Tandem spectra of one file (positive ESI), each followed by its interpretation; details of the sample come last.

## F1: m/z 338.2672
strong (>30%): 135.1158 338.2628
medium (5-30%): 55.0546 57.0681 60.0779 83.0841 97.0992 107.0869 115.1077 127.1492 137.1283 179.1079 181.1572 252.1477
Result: Unassigned. Elutes at 16.2 min.

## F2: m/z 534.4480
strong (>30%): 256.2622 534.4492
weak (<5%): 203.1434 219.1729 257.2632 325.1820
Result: Ion formula probably C33H60NO4+. This scan alone may not settle the call. Confidence 0.79. Elutes at 16.2 min.
Peak formulas, by exact mass: 219.1729 C15H23O+ | 256.2622 C16H34NO+ | 534.4492 precursor

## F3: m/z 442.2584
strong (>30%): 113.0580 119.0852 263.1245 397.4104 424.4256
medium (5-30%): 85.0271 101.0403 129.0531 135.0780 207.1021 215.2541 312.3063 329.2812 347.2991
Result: Unknown. Elutes at 16.2 min.

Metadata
Organism or sample type: Mus musculus
Instrument: 6545 Q-TOF LC/MS
This injection: treatment: sham (no EV treatment); health: ARDS model; extract: chloroform-methanol-water (1:3:1); latitude and longitude as deposited: 40.00 N, 83.02 W; material: bronchoalveolar lavage fluid
Dataset: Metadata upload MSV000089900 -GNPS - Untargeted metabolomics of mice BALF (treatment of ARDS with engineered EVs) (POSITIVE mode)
